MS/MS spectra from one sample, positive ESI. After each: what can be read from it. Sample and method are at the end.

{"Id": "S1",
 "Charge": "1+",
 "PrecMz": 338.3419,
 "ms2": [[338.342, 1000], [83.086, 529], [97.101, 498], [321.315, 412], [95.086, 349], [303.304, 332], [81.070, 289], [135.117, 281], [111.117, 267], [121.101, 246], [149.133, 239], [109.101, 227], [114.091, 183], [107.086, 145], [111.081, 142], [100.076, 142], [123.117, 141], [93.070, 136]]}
Likely formula C22H43NO ([M+H]+, ion C22H44NO+). Likely class: Fatty Acyls. RT = 371 s.
Peak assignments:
338.342 precursor
321.315 C22H41O+
303.304 C22H39+
149.133 C11H17+
135.117 C10H15+
123.117 C9H15+
121.101 C9H13+
114.091 C6H12NO+
111.117 C8H15+
111.081 C7H11O+
109.101 C8H13+
107.086 C8H11+
100.076 C5H10NO+
97.101 C7H13+
95.086 C7H11+
93.070 C7H9+
83.086 C6H11+
81.070 C6H9+

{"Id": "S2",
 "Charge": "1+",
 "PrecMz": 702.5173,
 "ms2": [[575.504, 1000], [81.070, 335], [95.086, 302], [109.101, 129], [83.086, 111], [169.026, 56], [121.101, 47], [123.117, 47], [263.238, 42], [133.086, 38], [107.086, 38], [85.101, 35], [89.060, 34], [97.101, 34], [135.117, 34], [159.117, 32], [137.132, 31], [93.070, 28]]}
Small ions: 109.101 C8H13+, 95.086 C7H11+, 83.086 C6H11+, 81.070 C6H9+. Ranked ion formulas (unconfirmed): C38H72NO10+ (96% of fragment height). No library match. RT = 344 s

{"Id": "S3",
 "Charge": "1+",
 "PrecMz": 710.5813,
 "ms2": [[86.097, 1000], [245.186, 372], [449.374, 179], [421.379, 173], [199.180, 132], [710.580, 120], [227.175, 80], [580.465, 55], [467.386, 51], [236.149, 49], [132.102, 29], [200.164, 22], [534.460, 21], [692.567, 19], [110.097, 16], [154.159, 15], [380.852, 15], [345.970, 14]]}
Tentative composition C39H76N5O6+. RT = 363 s.
Structure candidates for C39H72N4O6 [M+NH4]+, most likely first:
CCCCCCCCCCCCC1CC(=O)NC(CC(C)C)C(=O)NC(CC(C)C)C(=O)NC(CC(C)C)C(=O)NC(CC(C)C)C(=O)O1 (in silico): 10%
other: 90%
Peak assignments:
710.580 precursor
580.465 C33H62N3O5+
467.386 C27H51N2O4+
449.374 C27H49N2O3+
421.379 C26H49N2O2+
245.186 C12H25N2O3+
227.175 C12H23N2O2+
199.180 C11H23N2O+
86.097 C5H12N+

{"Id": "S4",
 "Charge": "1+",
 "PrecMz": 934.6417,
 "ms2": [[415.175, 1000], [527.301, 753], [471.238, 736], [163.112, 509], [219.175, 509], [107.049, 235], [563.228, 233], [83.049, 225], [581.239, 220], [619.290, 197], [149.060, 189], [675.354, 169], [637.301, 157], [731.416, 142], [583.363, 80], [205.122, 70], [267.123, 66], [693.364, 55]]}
Likely CC(C)(C)c1cc(CCC(=O)OCC(CO)(COC(=O)CCc2cc(C(C)(C)C)c(O)c(C(C)(C)C)c2)COC(=O)CCc2cc(C(C)(C)C)c(O)c(C(C)(C)C)c2)cc(C(C)(C)C)c1O (C56H84O10, [M+NH4]+). RT = 357 s.
Structure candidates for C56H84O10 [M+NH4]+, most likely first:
CC(C)(C)c1cc(CCC(=O)OCC(CO)(COC(=O)CCc2cc(C(C)(C)C)c(O)c(C(C)(C)C)c2)COC(=O)CCc2cc(C(C)(C)C)c(O)c(C(C)(C)C)c2)cc(C(C)(C)C)c1O: 75%
other: 25%
Peak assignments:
693.364 C40H53O10+
637.301 C36H45O10+
583.363 C35H51O7+
581.239 C32H37O10+
527.301 C31H43O7+
471.238 C27H35O7+
415.175 C23H27O7+
267.123 C14H19O5+
219.175 C15H23O+ (piece *Cc1cc(C(C)(C)C)c(O)c(C(C)(C)C)c1)
205.122 C13H17O2+
163.112 C11H15O+
149.060 C9H9O2+
107.049 C7H7O+ hydroxybenzyl
83.049 C5H7O+

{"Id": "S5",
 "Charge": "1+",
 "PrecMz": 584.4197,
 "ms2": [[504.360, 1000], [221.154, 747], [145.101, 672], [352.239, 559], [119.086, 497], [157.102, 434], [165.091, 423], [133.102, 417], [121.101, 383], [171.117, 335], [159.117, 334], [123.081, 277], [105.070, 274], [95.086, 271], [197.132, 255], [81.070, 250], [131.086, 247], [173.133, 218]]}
Small ions: 173.133 C13H17+, 171.117 C13H15+, 159.117 C12H15+, 157.102 C12H13+, 145.101 C11H13+, 133.102 C10H13+, 131.086 C10H11+, 121.101 C9H13+, 119.086 C9H11+, 105.070 C8H9+, 95.086 C7H11+, 81.070 C6H9+. No formula scored well. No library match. RT = 352 s

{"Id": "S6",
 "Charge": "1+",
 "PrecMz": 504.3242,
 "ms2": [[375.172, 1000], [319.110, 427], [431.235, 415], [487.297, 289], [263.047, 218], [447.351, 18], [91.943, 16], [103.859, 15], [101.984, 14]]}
[M+NH4]+ of C29H43O4P; best candidate, uncertain: CC(C)(C)c1cc2c(c(C(C)(C)C)c1)OP(=O)(O)Oc1c(cc(C(C)(C)C)cc1C(C)(C)C)C2. RT = 376 s.
Structure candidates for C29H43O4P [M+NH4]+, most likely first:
CC(C)(C)c1cc2c(c(C(C)(C)C)c1)OP(=O)(O)Oc1c(cc(C(C)(C)C)cc1C(C)(C)C)C2: 63%
other: 37%
Peak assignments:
487.297 C29H44O4P+
431.235 C25H36O4P+
375.172 C21H28O4P+
319.110 C17H20O4P+
263.047 C13H12O4P+

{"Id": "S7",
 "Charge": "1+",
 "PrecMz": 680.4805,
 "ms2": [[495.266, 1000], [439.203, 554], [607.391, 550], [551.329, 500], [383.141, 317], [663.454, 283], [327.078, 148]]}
Likely Tris(2,4-di-tert-butylphenyl)phosphate, CC(C)(C)c1ccc(OP(=O)(Oc2ccc(C(C)(C)C)cc2C(C)(C)C)Oc2ccc(C(C)(C)C)cc2C(C)(C)C)c(C(C)(C)C)c1 (C42H63O4P, [M+NH4]+). Likely class: Organic phosphoric acids and derivatives. RT = 457 s.
Structure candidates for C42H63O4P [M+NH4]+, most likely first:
Tris(2,4-di-tert-butylphenyl)phosphate, CC(C)(C)c1ccc(OP(=O)(Oc2ccc(C(C)(C)C)cc2C(C)(C)C)Oc2ccc(C(C)(C)C)cc2C(C)(C)C)c(C(C)(C)C)c1: 84%
other: 16%
Peak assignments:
663.454 C42H64O4P+
607.391 C38H56O4P+
551.329 C34H48O4P+
495.266 C30H40O4P+
439.203 C26H32O4P+
383.141 C22H24O4P+
327.078 C18H16O4P+

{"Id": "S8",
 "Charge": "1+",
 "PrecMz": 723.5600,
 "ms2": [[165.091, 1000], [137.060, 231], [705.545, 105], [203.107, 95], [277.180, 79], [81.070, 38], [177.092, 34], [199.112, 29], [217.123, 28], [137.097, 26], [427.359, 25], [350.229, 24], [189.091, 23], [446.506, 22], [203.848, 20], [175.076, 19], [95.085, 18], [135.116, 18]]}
Neutral losses: H2O to 705.545. Ranked ion formulas (unconfirmed): C46H75O6+ (90% of fragment height). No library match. RT = 394 s

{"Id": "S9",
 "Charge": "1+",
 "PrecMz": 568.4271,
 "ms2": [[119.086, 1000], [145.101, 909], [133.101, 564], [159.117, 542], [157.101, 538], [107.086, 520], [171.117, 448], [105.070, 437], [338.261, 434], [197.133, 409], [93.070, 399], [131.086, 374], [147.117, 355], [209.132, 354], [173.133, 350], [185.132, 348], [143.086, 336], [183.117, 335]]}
Small ions: 173.133 C13H17+, 171.117 C13H15+, 159.117 C12H15+, 157.101 C12H13+, 147.117 C11H15+, 145.101 C11H13+, 143.086 C11H11+, 133.101 C10H13+, 131.086 C10H11+, 119.086 C9H11+, 107.086 C8H11+, 105.070 C8H9+, 93.070 C7H9+. No formula scored well. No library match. RT = 359 s

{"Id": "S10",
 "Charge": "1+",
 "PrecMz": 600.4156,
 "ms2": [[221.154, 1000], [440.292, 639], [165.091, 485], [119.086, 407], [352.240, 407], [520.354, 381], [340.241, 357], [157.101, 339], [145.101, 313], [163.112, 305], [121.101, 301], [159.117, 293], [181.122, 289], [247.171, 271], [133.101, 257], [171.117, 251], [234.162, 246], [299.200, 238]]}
Tentative composition C40H55O4+. The selected precursor is its M+1 isotope peak. RT = 347 s

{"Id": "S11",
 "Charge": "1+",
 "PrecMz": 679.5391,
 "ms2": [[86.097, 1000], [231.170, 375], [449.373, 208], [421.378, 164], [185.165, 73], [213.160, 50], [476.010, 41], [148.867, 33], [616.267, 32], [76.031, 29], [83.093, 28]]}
Tentative composition C38H71N4O6+. RT = 360 s.
Peak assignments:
231.170 C11H23N2O3+
213.160 C11H21N2O2+
185.165 C10H21N2O+
86.097 C5H12N+

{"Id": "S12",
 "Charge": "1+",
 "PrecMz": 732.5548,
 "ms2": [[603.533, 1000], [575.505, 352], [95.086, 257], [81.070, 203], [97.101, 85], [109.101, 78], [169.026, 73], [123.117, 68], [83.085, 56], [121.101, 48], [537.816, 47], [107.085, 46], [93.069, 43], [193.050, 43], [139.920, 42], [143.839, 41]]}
Likely formula C40H75O8P ([M+NH4]+, ion C40H79NO8P+). Likely class: Glycerophospholipids. RT = 388 s.
Structure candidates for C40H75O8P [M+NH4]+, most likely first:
CCCCCC=CCC=CCCCCCCCC(=O)OC(COC(=O)CCCCCCCCCCCCCCC)COP(=O)(O)OCCC: 30%
CCCCCC=CCC=CCCCCCCCCCC(=O)OC(COC(=O)CCCCCCCCCCCCCCC)COP(=O)(O)OC: 15%
CCCCCCCCC=CCCCCCCCC(=O)OCC(COP(=O)(O)OC)OC(=O)CCCCCCCC=CCCCCCCCC: 12%
other: 43%
Peak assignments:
603.533 C39H71O4+
575.505 C37H67O4+
193.050 C10H9O4+
169.026 C4H10O5P+
123.117 C9H15+
121.101 C9H13+
109.101 C8H13+
107.085 C8H11+
97.101 C7H13+
95.086 C7H11+
93.069 C7H9+
83.085 C6H11+
81.070 C6H9+

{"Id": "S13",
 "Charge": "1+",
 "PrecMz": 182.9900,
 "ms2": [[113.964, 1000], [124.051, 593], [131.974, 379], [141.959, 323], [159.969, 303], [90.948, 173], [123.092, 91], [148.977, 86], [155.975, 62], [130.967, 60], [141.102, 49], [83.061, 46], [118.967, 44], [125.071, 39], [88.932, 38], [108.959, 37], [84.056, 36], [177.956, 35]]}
Likely inorganic or metal-containing ion. RT = 462 s

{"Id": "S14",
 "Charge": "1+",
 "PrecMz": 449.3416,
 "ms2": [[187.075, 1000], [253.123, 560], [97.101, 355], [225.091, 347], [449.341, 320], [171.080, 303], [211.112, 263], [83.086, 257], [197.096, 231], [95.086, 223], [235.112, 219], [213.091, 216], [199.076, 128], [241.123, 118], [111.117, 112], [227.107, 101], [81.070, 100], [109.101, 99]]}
Likely formula C31H44O2 ([M+H]+, ion C31H45O2+). Likely class: Prenol lipids. RT = 380 s.
Structure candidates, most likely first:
CC(=CCC1=C(C)C(=O)c2ccccc2C1=O)CCC=C(C)CCCC(C)CCCC(C)C as [M+H]+: 30%
CC1=C(C=CC(C)(O)CCCC(C)CCCC(C)CCCC(C)C)C(=O)c2ccccc2C1=O as [M+H-H2O]+: 4%
other: 66%
Peak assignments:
449.341 precursor
253.123 C17H17O2+
241.123 C16H17O2+
235.112 C17H15O+
227.107 C15H15O2+
225.091 C15H13O2+
213.091 C14H13O2+
211.112 C15H15O+
199.076 C13H11O2+
197.096 C14H13O+
187.075 C12H11O2+
171.080 C12H11O+
111.117 C8H15+
109.101 C8H13+
97.101 C7H13+
95.086 C7H11+
83.086 C6H11+
81.070 C6H9+

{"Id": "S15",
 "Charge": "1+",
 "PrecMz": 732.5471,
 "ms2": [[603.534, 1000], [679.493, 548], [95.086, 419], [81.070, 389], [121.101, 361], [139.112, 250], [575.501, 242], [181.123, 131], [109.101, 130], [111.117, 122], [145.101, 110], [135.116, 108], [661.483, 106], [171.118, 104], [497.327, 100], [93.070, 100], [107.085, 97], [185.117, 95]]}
Tentative composition C40H77NO8P+. The selected precursor is its M+2 isotope peak. RT = 356 s

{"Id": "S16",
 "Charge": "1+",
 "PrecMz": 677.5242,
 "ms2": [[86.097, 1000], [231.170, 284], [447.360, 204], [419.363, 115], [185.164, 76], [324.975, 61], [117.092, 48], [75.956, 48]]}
Small ions: 86.097 C5H12N+. Possible markers: 86.097 (leucine or isoleucine immonium). Ranked ion formulas (unconfirmed): C36H74N2O7P+ (93% of fragment height). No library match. RT = 348 s

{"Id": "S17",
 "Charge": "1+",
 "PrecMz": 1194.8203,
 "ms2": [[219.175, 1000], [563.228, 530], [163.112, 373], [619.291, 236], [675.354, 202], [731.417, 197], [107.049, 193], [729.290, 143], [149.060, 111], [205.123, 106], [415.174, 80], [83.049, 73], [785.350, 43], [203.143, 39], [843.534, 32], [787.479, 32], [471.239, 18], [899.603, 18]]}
Likely Antioxidant 1010, CC(C)(C)c1cc(CCC(=O)OCC(COC(=O)CCc2cc(C(C)(C)C)c(O)c(C(C)(C)C)c2)(COC(=O)CCc2cc(C(C)(C)C)c(O)c(C(C)(C)C)c2)COC(=O)CCc2cc(C(C)(C)C)c(O)c(C(C)(C)C)c2)cc(C(C)(C)C)c1O (C73H108O12, [M+NH4]+). RT = 399 s.
Structure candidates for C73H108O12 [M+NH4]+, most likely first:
Antioxidant 1010, CC(C)(C)c1cc(CCC(=O)OCC(COC(=O)CCc2cc(C(C)(C)C)c(O)c(C(C)(C)C)c2)(COC(=O)CCc2cc(C(C)(C)C)c(O)c(C(C)(C)C)c2)COC(=O)CCc2cc(C(C)(C)C)c(O)c(C(C)(C)C)c2)cc(C(C)(C)C)c1O: 85%
other: 15%
Peak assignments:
785.350 C45H53O12+
731.417 C44H59O9+
729.290 C41H45O12+
675.354 C40H51O9+
415.174 C23H27O7+
219.175 C15H23O+ (piece *Cc1cc(C(C)(C)C)c(O)c(C(C)(C)C)c1)
205.123 C13H17O2+
163.112 C11H15O+
149.060 C9H9O2+
107.049 C7H7O+ hydroxybenzyl
83.049 C5H7O+

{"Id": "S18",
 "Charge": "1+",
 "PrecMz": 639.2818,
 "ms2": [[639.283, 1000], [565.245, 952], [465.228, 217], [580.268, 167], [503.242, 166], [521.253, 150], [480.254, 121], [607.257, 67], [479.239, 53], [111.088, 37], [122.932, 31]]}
Tentative composition C36H39N4O7+. RT = 345 s.
Peak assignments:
639.283 precursor
607.257 C35H35N4O6+
565.245 C33H33N4O5+
480.254 C32H34NO3+

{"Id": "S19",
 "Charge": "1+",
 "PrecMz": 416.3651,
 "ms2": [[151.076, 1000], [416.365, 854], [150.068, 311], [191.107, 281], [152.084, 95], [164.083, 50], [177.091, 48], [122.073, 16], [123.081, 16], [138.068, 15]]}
Ranked ion formulas (unconfirmed): C24H51NO2P+ (100% of fragment height). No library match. RT = 403 s

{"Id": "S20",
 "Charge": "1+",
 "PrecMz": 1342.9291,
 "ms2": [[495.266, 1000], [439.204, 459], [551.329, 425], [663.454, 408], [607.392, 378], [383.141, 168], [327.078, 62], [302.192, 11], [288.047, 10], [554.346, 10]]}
[2M+NH4]+ of C42H63O4P; best candidate, uncertain: Tris(2,4-di-tert-butylphenyl)phosphate, CC(C)(C)c1ccc(OP(=O)(Oc2ccc(C(C)(C)C)cc2C(C)(C)C)Oc2ccc(C(C)(C)C)cc2C(C)(C)C)c(C(C)(C)C)c1. This ion alone may not settle the call. RT = 454 s

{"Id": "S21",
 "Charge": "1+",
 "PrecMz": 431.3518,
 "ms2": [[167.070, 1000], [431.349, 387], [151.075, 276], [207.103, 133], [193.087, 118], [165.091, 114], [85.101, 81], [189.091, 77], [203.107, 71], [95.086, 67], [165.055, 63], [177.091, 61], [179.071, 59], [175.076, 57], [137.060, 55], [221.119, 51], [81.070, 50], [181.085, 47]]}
Likely formula C28H46O3 ([M+H]+, ion C28H47O3+). Likely class: Prenol lipids. RT = 392 s.
Structure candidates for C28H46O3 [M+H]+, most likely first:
CC(=CCC1=C(O)C(C)=C(C)C(=O)C1=O)CCCC(C)CCCC(C)CCCC(C)C: 25%
CC1=C(C)C2=C(CCC(C)(CCCC(C)CCCC(C)CCCC(C)C)O2)C(=O)C1=O: 19%
2-hexadecyl-2,7,8-trimethyl-3,4-dihydrochromene-5,6-dione, CCCCCCCCCCCCCCCCC1(C)CCC2=C(O1)C(C)=C(C)C(=O)C2=O: 3%
other: 53%
Peak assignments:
431.349 precursor
221.119 C13H17O3+
207.103 C12H15O3+
203.107 C13H15O2+
193.087 C11H13O3+
189.091 C12H13O2+
181.085 C10H13O3+
179.071 C10H11O3+
177.091 C11H13O2+
175.076 C11H11O2+
167.070 C9H11O3+
165.091 C10H13O2+
165.055 C9H9O3+
151.075 C9H11O2+
137.060 C8H9O2+
95.086 C7H11+
85.101 C6H13+
81.070 C6H9+

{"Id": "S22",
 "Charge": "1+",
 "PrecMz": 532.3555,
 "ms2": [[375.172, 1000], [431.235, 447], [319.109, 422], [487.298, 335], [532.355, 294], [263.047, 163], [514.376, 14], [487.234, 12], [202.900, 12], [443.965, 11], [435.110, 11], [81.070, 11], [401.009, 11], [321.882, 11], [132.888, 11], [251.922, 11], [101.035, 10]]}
Neutral losses: C2H7N to 487.298. Ranked ion formulas (unconfirmed): C31H51NO4P+ (76% of fragment height). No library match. RT = 349 s

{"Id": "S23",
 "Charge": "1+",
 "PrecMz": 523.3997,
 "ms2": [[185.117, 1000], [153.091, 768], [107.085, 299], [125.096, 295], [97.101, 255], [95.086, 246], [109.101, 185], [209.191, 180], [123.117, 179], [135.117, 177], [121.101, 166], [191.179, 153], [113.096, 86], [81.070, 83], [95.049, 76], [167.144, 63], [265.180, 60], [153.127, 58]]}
Tentative composition C31H55O6+. This ion alone may not settle the call. RT = 350 s.
Peak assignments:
265.180 C16H25O3+
209.191 C14H25O+
191.179 C14H23+
185.117 C10H17O3+
167.144 C11H19O+
153.127 C10H17O+
153.091 C9H13O2+
135.117 C10H15+
125.096 C8H13O+
123.117 C9H15+
121.101 C9H13+
113.096 C7H13O+
109.101 C8H13+
107.085 C8H11+
97.101 C7H13+
95.086 C7H11+
95.049 C6H7O+
81.070 C6H9+

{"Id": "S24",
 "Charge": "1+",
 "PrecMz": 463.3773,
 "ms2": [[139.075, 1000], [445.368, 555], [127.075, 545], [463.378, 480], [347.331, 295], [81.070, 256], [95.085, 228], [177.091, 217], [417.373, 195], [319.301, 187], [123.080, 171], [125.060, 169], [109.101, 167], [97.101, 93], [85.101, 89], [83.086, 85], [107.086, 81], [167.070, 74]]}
Likely formula C29H50O4 ([M+H]+, ion C29H51O4+). RT = 363 s.
Structure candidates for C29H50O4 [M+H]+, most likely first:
Alpha-Tocospiro A, CC(=O)C1(O)C(C)=C(C)C(=O)C12CCC(C)(CCCC(C)CCCC(C)CCCC(C)C)O2: 15%
CC(=O)C12OC(C)(CCCC(C)CCCC(C)CCCC(C)C)CCC1(O)C(=O)C(C)=C2C: 9%
CC1=C(CCC(C)(O)CCCC(C)CCCC(C)CCCC(C)C)C(=O)C2(C)OC2(C)C1=O: 5%
CC1=C(C)C(=O)C2(C)OC(C)(CCCC(C)CCCC(C)CCCC(C)C)CCC2(O)C1=O: 4%
CC1=C(C)C(=O)C2(CCC(C)(O)CCCC(C)CCCC(C)CCCC(C)C)OC2(C)C1=O: 4%
other: 63%
Peak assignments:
463.378 precursor
445.368 C29H49O3+
417.373 C28H49O2+
347.331 C24H43O+
319.301 C22H39O+
177.091 C11H13O2+
167.070 C9H11O3+
139.075 C8H11O2+
127.075 C7H11O2+
125.060 C7H9O2+
123.080 C8H11O+
109.101 C8H13+
107.086 C8H11+
97.101 C7H13+
95.085 C7H11+
85.101 C6H13+
83.086 C6H11+
81.070 C6H9+

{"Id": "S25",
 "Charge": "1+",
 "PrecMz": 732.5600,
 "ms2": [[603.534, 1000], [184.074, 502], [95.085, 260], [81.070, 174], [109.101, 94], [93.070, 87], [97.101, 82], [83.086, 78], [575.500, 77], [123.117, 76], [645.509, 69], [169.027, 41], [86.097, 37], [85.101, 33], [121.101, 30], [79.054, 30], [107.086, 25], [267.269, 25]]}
Tentative composition C40H79NO8P+. A better scan would help confirm this. RT = 461 s.
Peak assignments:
603.534 C39H71O4+
575.500 C37H67O4+
184.074 C5H15NO4P+
169.027 C4H10O5P+
123.117 C9H15+
109.101 C8H13+
97.101 C7H13+
95.085 C7H11+
93.070 C7H9+
83.086 C6H11+
81.070 C6H9+

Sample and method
Sample origin: Cucumis melo
Instrument: q-exactive
Material: root
Time: 45 days plant
Treatment: seed bacterization with Bacillus subtilis 3610
Title: Bacterized plants 2 - control and 3610
